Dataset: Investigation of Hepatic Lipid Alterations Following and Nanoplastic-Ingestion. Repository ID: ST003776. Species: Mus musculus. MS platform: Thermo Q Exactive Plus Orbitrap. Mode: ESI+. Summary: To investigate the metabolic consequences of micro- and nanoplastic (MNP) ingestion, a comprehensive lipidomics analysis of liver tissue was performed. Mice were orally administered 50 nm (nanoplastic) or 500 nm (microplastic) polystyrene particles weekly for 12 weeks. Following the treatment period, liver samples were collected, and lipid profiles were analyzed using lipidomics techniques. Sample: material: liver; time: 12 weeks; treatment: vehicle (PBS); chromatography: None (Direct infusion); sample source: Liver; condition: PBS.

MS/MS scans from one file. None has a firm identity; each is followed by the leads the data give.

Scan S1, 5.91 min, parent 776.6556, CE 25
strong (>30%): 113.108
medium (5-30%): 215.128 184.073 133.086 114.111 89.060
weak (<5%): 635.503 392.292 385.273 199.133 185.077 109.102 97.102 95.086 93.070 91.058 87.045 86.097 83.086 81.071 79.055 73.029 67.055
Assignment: Ion formula probably C44H91NO7P+. A better scan would help confirm this. Much of the strong signal is not assigned to this ion.

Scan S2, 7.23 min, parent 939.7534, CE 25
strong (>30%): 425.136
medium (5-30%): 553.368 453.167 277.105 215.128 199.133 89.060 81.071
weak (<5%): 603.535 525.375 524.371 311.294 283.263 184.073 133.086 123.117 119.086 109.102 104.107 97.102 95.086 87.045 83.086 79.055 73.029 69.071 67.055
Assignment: Small ions: 89.060 C4H9O2+, 81.071 C6H9+. No confident formula. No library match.

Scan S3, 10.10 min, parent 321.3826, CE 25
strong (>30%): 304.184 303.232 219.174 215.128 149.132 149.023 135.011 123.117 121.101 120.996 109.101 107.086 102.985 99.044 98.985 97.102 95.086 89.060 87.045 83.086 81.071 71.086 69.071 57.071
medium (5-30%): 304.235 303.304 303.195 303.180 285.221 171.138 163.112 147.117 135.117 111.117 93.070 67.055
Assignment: Small ions: 109.101 C8H13+, 95.086 C7H11+, 89.060 C4H9O2+, 81.071 C6H9+, 57.071 C4H9+. Commonly read as 89.060 (polyethylene glycol unit), though other structures fit. No confident formula. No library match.

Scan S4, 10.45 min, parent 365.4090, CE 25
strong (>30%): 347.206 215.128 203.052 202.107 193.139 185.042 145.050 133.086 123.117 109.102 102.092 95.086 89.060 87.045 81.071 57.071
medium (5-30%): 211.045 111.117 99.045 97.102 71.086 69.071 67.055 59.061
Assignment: Small ions: 109.102 C8H13+, 102.092 C5H12NO+, 95.086 C7H11+, 89.060 C4H9O2+, 87.045 C4H7O2+. Commonly read as 89.060 (polyethylene glycol unit), though other structures fit. No confident formula. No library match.

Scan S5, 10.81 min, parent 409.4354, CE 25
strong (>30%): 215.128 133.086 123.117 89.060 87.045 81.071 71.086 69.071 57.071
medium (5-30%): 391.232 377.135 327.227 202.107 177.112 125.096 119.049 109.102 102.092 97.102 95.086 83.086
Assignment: Small ions: 89.060 C4H9O2+, 87.045 C4H7O2+, 71.086 C5H11+, 69.071 C5H9+, 57.071 C4H9+. Commonly read as 89.060 (polyethylene glycol unit), though other structures fit. No confident formula. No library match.
